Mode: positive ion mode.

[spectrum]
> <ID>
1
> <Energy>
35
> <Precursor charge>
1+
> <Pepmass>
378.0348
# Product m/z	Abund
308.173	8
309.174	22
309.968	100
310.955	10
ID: Likely inorganic or metal-containing ion. Retention 3.5 min.

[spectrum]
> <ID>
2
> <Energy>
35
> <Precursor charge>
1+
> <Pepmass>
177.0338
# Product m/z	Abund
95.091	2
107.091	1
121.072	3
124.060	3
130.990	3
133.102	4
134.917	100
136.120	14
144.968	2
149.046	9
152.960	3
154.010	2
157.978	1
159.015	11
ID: Likely inorganic or metal-containing ion. This scan alone may not settle the call. Retention 3.6 min.

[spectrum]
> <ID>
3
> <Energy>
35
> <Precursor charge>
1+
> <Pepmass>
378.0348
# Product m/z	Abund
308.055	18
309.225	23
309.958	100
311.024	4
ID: Likely inorganic or metal-containing ion. This scan alone may not settle the call. Retention 3.6 min.

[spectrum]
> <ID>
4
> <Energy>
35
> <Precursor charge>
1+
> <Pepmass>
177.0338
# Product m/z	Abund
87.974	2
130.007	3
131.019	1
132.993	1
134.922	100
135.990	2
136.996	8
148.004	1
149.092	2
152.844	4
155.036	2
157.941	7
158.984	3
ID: Likely inorganic or metal-containing ion. Retention 3.6 min.

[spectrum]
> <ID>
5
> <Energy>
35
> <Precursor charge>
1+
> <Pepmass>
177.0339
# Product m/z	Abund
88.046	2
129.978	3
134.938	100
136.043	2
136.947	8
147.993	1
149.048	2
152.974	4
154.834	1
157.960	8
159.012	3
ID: Likely inorganic or metal-containing ion. Retention 3.6 min.

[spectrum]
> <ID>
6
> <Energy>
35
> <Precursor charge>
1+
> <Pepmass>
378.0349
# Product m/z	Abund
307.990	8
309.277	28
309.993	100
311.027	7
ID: Likely inorganic or metal-containing ion. This scan alone may not settle the call. Retention 3.6 min.

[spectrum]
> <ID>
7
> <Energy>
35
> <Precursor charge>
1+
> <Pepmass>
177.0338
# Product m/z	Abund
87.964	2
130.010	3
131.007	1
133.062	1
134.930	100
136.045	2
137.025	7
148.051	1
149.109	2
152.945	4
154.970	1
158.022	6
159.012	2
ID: Likely inorganic or metal-containing ion. This scan alone may not settle the call. Retention 3.6 min.

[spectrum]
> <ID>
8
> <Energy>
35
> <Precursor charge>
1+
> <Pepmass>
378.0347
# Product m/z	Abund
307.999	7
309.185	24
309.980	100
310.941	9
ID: Likely inorganic or metal-containing ion. This scan alone may not settle the call. Retention 3.7 min.

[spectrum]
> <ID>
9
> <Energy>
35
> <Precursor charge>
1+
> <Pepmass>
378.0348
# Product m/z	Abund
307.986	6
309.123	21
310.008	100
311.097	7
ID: Likely inorganic or metal-containing ion. This scan alone may not settle the call. Retention 3.7 min.

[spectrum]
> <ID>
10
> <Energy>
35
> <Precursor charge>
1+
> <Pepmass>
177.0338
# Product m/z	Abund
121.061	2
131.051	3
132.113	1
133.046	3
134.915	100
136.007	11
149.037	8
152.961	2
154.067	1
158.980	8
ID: Likely inorganic or metal-containing ion. This scan alone may not settle the call. Retention 3.7 min.

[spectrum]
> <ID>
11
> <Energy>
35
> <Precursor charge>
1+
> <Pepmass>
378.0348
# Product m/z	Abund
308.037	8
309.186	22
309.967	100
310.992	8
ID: Likely inorganic or metal-containing ion. This scan alone may not settle the call. Retention 3.7 min.

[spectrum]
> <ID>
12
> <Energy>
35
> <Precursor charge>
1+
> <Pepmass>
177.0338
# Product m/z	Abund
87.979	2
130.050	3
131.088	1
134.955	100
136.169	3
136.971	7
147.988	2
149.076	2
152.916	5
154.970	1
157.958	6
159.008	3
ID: Likely inorganic or metal-containing ion. This scan alone may not settle the call. Retention 3.7 min.

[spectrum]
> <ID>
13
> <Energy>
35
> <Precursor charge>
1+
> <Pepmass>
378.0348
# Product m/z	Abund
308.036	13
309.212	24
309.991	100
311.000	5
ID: Likely inorganic or metal-containing ion. This scan alone may not settle the call. Retention 3.8 min.

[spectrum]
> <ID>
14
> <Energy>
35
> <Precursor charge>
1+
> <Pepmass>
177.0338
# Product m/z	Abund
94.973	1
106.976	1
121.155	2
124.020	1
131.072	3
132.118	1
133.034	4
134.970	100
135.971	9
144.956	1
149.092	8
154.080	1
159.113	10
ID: Likely inorganic or metal-containing ion. This scan alone may not settle the call. Retention 3.8 min.

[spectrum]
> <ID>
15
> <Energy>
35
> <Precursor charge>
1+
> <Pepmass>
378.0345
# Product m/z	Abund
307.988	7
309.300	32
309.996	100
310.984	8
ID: Likely inorganic or metal-containing ion. This scan alone may not settle the call. Retention 3.8 min.

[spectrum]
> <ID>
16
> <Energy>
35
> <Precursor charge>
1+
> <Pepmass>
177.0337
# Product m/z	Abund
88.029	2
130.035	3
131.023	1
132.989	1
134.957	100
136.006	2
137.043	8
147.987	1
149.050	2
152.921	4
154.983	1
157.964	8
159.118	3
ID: Likely inorganic or metal-containing ion. Retention 3.8 min.

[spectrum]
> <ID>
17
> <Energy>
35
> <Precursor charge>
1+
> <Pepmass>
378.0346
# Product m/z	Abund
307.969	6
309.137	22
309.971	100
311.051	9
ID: Likely inorganic or metal-containing ion. This scan alone may not settle the call. Retention 3.8 min.

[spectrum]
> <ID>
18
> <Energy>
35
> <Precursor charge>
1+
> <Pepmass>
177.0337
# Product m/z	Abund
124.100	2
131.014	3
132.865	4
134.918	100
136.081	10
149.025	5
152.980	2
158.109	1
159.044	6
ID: Likely inorganic or metal-containing ion. This scan alone may not settle the call. Retention 3.8 min.

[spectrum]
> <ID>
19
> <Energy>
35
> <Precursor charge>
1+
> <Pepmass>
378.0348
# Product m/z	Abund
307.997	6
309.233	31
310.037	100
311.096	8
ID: Likely inorganic or metal-containing ion. This scan alone may not settle the call. Retention 3.9 min.

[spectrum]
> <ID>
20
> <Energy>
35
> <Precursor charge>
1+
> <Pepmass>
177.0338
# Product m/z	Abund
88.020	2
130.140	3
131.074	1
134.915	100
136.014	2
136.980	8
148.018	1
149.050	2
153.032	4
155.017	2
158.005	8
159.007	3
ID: Likely inorganic or metal-containing ion. This scan alone may not settle the call. Retention 3.9 min.

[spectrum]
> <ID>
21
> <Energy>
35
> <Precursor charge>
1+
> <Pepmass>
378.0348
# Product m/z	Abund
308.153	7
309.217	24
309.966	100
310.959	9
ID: Likely inorganic or metal-containing ion. This scan alone may not settle the call. Retention 3.9 min.

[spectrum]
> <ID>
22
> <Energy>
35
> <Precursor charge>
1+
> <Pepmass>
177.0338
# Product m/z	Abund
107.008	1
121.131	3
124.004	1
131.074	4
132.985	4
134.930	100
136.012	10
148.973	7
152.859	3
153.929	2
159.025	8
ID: Likely inorganic or metal-containing ion. Retention 3.9 min.

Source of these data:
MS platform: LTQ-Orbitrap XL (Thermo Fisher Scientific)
Sample metadata: blank or medium control
Data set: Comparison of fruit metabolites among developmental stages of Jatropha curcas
